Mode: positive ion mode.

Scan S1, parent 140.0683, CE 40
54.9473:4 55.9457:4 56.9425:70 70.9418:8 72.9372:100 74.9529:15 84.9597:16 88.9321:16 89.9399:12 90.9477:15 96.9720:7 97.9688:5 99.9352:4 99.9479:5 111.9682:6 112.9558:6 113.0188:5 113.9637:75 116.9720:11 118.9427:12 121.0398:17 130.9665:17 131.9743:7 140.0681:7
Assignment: Likely inorganic or metal-containing ion. Confidence 0.80. The spectrum may be mixed. Retention 11 s.

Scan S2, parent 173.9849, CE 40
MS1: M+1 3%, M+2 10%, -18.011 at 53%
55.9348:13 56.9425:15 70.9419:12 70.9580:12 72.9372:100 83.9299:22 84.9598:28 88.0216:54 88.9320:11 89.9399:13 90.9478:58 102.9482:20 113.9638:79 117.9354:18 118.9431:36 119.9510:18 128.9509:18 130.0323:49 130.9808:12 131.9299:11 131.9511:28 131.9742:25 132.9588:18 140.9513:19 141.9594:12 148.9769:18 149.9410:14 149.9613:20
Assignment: Likely inorganic or metal-containing ion. Confidence 0.80. Retention 11 s.

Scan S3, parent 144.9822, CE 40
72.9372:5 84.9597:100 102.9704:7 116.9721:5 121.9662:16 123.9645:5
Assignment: Likely inorganic or metal-containing ion. Confidence 0.80. The spectrum may be mixed. Retention 11 s.

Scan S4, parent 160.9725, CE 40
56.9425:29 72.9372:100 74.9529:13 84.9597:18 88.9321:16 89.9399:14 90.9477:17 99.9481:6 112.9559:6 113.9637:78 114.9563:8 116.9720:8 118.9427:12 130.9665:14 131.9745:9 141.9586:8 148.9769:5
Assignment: Likely inorganic or metal-containing ion. Confidence 0.80. The spectrum may be mixed. Retention 11 s.

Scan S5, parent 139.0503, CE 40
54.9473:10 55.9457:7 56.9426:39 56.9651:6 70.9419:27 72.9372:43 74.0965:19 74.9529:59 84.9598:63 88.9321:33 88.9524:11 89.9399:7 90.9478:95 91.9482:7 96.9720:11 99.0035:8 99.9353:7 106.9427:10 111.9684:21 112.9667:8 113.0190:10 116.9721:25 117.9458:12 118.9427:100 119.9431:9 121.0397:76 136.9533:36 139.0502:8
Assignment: Losses from the precursor: H2O to 121.0397. Likely formula C6H6N2O2 ([M+H]+, ion C6H7N2O2+). Some main peaks are unassigned, so the spectrum may be mixed. The spectrum may be mixed. Retention 11 s.

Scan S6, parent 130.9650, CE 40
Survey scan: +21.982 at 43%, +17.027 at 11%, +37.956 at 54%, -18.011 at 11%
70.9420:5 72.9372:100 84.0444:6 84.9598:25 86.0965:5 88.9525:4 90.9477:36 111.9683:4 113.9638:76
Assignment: Likely inorganic or metal-containing ion. Confidence 0.80. Retention 11 s.

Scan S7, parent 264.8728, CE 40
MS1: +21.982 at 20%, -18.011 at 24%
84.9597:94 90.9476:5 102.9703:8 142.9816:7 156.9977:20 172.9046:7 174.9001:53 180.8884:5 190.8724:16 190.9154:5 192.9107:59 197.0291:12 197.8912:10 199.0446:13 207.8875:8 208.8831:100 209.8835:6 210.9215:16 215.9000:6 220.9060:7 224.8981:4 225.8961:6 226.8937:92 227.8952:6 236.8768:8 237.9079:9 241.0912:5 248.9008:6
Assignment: Likely inorganic or metal-containing ion. Confidence 0.80. Retention 11 s.

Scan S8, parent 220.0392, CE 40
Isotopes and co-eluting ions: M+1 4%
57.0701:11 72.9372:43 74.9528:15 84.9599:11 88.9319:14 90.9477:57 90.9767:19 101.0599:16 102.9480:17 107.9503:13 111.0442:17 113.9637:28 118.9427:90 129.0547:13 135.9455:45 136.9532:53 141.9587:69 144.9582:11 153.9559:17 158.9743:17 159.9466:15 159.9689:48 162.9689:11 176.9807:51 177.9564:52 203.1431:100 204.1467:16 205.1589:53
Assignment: Likely inorganic or metal-containing ion. Confidence 0.80. Retention 11 s.

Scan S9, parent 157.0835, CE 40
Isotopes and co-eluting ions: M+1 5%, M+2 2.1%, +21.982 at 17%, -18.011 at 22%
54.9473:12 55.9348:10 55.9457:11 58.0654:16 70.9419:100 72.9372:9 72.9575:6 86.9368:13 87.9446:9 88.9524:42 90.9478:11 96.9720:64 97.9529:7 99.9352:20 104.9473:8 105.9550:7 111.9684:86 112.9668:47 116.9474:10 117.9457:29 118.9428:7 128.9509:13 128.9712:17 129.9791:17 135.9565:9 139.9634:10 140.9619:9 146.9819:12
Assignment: Tentative composition C6H14NaO3+. This ion alone may not settle the call. Some main peaks are unassigned, so the spectrum may be mixed. Retention 12 s.

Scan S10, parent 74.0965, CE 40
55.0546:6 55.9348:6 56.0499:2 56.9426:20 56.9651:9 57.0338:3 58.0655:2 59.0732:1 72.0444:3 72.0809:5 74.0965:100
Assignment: Ion formula C4H12N+; adduct and structure open. The spectrum may be mixed. Retention 12 s.

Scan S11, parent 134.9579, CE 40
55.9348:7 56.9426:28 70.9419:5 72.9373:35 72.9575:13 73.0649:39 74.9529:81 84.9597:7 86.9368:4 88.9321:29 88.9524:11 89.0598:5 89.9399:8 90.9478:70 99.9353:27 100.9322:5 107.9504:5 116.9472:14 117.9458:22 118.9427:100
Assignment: Likely inorganic or metal-containing ion. Confidence 0.80. The spectrum may be mixed. Retention 12 s.

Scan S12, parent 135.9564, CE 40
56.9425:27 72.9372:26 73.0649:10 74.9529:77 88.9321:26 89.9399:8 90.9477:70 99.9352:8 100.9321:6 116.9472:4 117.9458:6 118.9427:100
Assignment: Likely inorganic or metal-containing ion. Confidence 0.80. The spectrum may be mixed. Retention 12 s.

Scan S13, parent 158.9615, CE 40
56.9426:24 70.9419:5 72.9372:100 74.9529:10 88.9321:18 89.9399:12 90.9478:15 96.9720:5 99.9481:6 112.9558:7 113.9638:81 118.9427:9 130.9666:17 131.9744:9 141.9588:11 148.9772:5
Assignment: Likely inorganic or metal-containing ion. Confidence 0.80. The spectrum may be mixed. Retention 12 s.

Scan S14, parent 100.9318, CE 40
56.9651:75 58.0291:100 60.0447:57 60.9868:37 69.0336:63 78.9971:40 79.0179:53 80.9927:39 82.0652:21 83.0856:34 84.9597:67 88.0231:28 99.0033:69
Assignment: No formula scored well. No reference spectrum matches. The spectrum may be mixed. Retention 12 s.

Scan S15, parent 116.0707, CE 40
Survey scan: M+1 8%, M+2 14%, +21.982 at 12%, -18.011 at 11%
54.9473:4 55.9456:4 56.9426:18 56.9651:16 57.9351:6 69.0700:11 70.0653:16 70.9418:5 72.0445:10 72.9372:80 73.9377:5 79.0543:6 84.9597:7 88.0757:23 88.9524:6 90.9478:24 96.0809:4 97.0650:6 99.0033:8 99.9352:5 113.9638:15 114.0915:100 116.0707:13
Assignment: Losses from the precursor: CO to 88.0757, CH2O2 to 70.0653. Fragment formulas: 88.0757 C4H10NO+, 70.0653 C4H8N+. Tentative composition C5H10NO2+. Some main peaks are unassigned, so the spectrum may be mixed. Retention 13 s.

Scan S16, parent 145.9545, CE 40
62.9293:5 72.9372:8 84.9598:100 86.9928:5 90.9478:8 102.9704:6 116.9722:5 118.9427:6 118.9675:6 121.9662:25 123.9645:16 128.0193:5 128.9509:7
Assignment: Likely inorganic or metal-containing ion. Confidence 0.80. The spectrum may be mixed. Retention 13 s.

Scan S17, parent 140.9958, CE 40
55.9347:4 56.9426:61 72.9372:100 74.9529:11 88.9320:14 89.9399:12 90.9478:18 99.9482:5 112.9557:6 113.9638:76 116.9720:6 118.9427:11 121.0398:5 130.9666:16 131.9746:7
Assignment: Likely inorganic or metal-containing ion. Confidence 0.80. The spectrum may be mixed. Retention 13 s.

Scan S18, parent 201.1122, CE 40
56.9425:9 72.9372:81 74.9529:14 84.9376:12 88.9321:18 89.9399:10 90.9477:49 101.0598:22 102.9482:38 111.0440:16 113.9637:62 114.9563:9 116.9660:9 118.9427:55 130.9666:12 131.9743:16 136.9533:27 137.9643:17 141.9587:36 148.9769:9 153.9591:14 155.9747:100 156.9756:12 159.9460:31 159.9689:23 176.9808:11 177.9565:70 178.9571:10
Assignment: Tentative composition C10H17O4+. The call may need more than this one scan. Some main peaks are unassigned, so the spectrum may be mixed. The spectrum may be mixed. Retention 13 s.

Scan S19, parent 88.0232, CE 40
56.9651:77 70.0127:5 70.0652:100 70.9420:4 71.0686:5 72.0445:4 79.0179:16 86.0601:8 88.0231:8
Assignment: No formula scored well. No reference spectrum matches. The spectrum may be mixed. Retention 13 s.

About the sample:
Species: Caenorhabditis elegans
Extract: Unfractionated
Treatment: heat shock
Method: positive mode
Study: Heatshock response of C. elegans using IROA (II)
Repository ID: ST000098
